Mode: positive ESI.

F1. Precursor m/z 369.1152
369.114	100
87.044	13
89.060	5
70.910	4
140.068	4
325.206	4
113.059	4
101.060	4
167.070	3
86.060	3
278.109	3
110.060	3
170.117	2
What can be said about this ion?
Tentative composition C15H22NaO9+. A better scan would help confirm this. Observed at 1.9 min.
Assigned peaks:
  87.044 C4H7O2+
  89.060 C4H9O2+
  101.060 C5H9O2+
  113.059 C6H9O2+
  167.070 C9H11O3+
  369.114 C15H22NaO9+ precursor
Ranked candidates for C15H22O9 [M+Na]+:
  aucubin, OCC1=CC(O)C2C=COC(OC3OC(CO)C(O)C(O)C3O)C12 (22%)
  not listed (78%)

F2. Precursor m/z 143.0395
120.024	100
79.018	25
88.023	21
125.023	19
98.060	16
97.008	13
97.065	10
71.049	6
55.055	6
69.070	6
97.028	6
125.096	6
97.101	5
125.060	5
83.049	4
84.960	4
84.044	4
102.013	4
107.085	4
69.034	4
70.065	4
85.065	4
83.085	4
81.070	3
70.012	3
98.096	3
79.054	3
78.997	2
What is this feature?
Small ions: 98.060 C5H8NO+, 97.065 C6H9O+, 71.049 C4H7O+, 69.070 C5H9+. Observed at 1.9 min.

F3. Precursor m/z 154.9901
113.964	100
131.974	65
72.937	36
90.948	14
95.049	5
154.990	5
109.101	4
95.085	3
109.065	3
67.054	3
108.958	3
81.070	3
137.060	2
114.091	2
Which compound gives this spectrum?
Reads as inorganic or metal-containing ion. Observed at 1.9 min.

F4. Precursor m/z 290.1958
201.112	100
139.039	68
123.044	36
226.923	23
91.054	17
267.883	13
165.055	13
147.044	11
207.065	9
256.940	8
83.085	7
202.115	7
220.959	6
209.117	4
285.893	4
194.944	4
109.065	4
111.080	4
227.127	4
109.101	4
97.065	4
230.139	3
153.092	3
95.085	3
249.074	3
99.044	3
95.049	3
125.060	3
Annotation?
Tentative composition C14H28NO5+. A better scan would help confirm this. Observed at 1.9 min.
Assigned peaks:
  83.085 C6H11+
  91.054 C7H7+
  123.044 C7H7O2+
  139.039 C7H7O3+
  147.044 C9H7O2+
  201.112 C10H17O4+ (C4H11NO lost)
  209.117 C12H17O3+ (C2H11NO2 lost)

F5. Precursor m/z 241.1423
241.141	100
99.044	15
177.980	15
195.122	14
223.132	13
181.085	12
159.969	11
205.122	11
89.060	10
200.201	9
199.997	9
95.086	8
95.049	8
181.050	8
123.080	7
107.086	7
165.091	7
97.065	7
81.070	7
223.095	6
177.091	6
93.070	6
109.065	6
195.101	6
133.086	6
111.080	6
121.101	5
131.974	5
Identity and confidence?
Mass differences fit H2O to 223.132, 2 H2O to 205.122, C2H6O to 195.101, C6H10O4 to 95.086. Small ions: 165.091 C10H13O2+, 133.086 C6H13O3+, 123.080 C8H11O+, 121.101 C9H13+, 111.080 C7H11O+, 109.065 C7H9O+, 107.086 C8H11+, 99.044 C5H7O2+, 97.065 C6H9O+, 95.086 C7H11+, 95.049 C6H7O+, 93.070 C7H9+, 89.060 C4H9O2+, 81.070 C6H9+. Observed at 1.9 min.

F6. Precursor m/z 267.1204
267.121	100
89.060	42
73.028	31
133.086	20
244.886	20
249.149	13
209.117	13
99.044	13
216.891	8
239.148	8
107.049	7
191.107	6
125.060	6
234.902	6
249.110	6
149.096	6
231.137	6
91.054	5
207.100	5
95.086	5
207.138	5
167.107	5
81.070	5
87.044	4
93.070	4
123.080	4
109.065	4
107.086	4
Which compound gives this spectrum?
Ion C12H20NaO5+, likely [M+Na]+ of C12H20O5; structure open. A better scan would help confirm this. Observed at 1.9 min.
Assigned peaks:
  73.028 C3H5O2+
  81.070 C6H9+
  87.044 C4H7O2+
  89.060 C4H9O2+
  91.054 C7H7+
  93.070 C7H9+
  95.086 C7H11+
  99.044 C5H7O2+
  107.049 C7H7O+
  107.086 C8H11+
  109.065 C7H9O+
  123.080 C8H11O+
  125.060 C7H9O2+
  133.086 C6H13O3+
  149.096 C10H13O+
  167.107 C10H15O2+
  191.107 C12H15O2+ (H5NaO3 lost)
  209.117 C12H17O3+ (H3NaO2 lost)
  249.110 C12H18NaO4+ (H2O lost)
  267.121 C12H20NaO5+ precursor

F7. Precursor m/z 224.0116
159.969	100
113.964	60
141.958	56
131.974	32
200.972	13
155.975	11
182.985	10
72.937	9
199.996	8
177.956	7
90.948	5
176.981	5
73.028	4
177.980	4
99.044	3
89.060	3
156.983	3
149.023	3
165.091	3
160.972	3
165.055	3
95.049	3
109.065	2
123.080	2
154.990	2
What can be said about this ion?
Probably not a sample metabolite as such: iron adduct ion, FeC7H10N3O2+. Observed at 2.0 min.

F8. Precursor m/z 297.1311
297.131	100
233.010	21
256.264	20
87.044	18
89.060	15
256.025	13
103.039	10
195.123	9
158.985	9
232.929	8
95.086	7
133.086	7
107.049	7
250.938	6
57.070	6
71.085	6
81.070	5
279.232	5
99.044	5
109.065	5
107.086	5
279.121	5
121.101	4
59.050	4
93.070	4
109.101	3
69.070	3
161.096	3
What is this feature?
Tentative composition C13H22NaO6+. A better scan would help confirm this. Observed at 2.0 min.
Assigned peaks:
  57.070 C4H9+
  59.050 C3H7O+
  69.070 C5H9+
  71.085 C5H11+
  81.070 C6H9+
  87.044 C4H7O2+
  89.060 C4H9O2+
  93.070 C7H9+
  95.086 C7H11+
  99.044 C5H7O2+
  103.039 C4H7O3+
  107.049 C7H7O+
  107.086 C8H11+
  109.065 C7H9O+
  109.101 C8H13+
  121.101 C9H13+
  133.086 C6H13O3+
  161.096 C11H13O+
  195.123 C8H19O5+
  279.121 C13H20NaO5+ (H2O lost)
  297.131 C13H22NaO6+ precursor

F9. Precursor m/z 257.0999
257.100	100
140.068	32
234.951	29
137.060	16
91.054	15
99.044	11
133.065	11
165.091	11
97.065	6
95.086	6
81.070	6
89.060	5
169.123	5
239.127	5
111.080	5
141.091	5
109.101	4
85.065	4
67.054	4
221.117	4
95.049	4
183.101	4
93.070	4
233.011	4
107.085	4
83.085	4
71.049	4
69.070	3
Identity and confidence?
Ion C10H18NaO6+, likely [M+Na]+ of C10H18O6; structure open. Another ion of the same compound would help confirm this. Observed at 2.1 min.
Assigned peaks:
  67.054 C5H7+
  69.070 C5H9+
  71.049 C4H7O+
  81.070 C6H9+
  83.085 C6H11+
  85.065 C5H9O+
  89.060 C4H9O2+
  91.054 C7H7+
  93.070 C7H9+
  95.049 C6H7O+
  95.086 C7H11+
  97.065 C6H9O+
  99.044 C5H7O2+
  107.085 C8H11+
  109.101 C8H13+
  111.080 C7H11O+
  133.065 C9H9O+
  137.060 C8H9O2+
  141.091 C8H13O2+
  165.091 C10H13O2+ (H5NaO4 lost)
  183.101 C10H15O3+ (H3NaO3 lost)
  257.100 C10H18NaO6+ precursor

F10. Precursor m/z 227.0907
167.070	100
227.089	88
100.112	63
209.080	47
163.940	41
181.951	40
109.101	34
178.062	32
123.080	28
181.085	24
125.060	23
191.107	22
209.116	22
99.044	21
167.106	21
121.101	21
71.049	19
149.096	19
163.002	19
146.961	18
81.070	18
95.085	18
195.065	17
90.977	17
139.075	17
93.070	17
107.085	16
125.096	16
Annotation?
Mass differences fit H2O to 209.080, CH4O to 195.065, CH2O2 to 181.085, C2H4O2 to 167.070. Small ions: 149.096 C10H13O+, 139.075 C8H11O2+, 125.096 C8H13O+, 125.060 C7H9O2+, 123.080 C8H11O+, 121.101 C9H13+, 109.101 C8H13+, 107.085 C8H11+, 99.044 C5H7O2+, 95.085 C7H11+, 93.070 C7H9+, 81.070 C6H9+, 71.049 C4H7O+. Observed at 2.1 min.

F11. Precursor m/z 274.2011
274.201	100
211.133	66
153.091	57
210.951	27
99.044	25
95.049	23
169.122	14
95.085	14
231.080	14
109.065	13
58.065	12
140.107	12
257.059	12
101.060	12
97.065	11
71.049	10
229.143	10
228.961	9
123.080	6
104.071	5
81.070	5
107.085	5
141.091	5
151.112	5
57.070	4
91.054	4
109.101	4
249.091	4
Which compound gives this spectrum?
Ion C14H28NO4+, likely [M+NH4]+ of C14H24O4; structure open. Observed at 2.1 min.
Assigned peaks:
  57.070 C4H9+
  71.049 C4H7O+
  81.070 C6H9+
  91.054 C7H7+
  95.049 C6H7O+
  95.085 C7H11+
  97.065 C6H9O+
  99.044 C5H7O2+
  101.060 C5H9O2+
  107.085 C8H11+
  109.065 C7H9O+
  109.101 C8H13+
  123.080 C8H11O+
  141.091 C8H13O2+
  169.122 C10H17O2+
  211.133 C12H19O3+ (C2H9NO lost)
  229.143 C12H21O4+ (C2H7N lost)
  274.201 C14H28NO4+ precursor

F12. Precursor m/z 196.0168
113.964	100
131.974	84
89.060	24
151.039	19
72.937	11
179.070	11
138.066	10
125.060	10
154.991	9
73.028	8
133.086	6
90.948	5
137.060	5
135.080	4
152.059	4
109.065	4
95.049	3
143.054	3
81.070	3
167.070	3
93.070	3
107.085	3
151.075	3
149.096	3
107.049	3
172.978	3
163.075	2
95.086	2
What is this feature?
Probably not a sample metabolite as such: iron adduct ion, FeC6H10N3O+. Observed at 2.1 min.

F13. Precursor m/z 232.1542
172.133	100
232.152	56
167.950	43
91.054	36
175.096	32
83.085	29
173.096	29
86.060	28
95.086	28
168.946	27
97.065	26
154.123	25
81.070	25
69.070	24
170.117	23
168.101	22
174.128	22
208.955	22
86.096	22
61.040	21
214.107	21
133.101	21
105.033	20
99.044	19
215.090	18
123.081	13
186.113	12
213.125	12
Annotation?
Mass differences fit C2H6O to 186.113, C2H4O2 to 172.133, C6H10O4 to 86.096. Small ions: 172.133 C9H18NO2+, 154.123 C9H16NO+, 99.044 C5H7O2+, 97.065 C6H9O+, 95.086 C7H11+, 86.096 C5H12N+, 86.060 C4H8NO+, 83.085 C6H11+, 81.070 C6H9+, 69.070 C5H9+. Observed at 2.1 min.

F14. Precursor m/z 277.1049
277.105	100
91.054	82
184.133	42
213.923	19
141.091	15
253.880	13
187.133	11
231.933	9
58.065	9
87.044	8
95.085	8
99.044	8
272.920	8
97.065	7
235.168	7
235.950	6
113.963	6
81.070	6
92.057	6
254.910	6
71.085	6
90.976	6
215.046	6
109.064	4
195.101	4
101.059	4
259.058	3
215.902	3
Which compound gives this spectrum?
Tentative composition C13H18NaO5+. A better scan would help confirm this. Observed at 2.1 min.
Assigned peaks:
  71.085 C5H11+
  81.070 C6H9+
  87.044 C4H7O2+
  91.054 C7H7+
  95.085 C7H11+
  97.065 C6H9O+
  99.044 C5H7O2+
  101.059 C5H9O2+
  109.064 C7H9O+
  141.091 C8H13O2+
  195.101 C11H15O3+ (C2H3NaO2 lost)
  277.105 C13H18NaO5+ precursor

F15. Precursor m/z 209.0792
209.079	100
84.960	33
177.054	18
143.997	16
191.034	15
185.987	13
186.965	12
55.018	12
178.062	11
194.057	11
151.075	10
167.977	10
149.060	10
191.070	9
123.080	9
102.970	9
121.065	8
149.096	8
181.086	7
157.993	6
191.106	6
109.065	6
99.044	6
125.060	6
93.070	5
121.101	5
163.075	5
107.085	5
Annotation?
Mass differences fit H2O to 191.070. Small ions: 149.096 C10H13O+, 125.060 C7H9O2+, 123.080 C8H11O+, 121.101 C9H13+, 121.065 C8H9O+, 109.065 C7H9O+, 107.085 C8H11+, 99.044 C5H7O2+, 93.070 C7H9+, 55.018 C3H3O+. Observed at 2.1 min.

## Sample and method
Source given for the study: built environment
Acquired on: Q Exactive
Material: plastic surface swab
Setting: research building
Extract: 50% ethanol
Surface location: water_fountain
Method: C18 positive ESI Q Exactive Plus
Title: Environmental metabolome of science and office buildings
Tags: built environment
MassIVE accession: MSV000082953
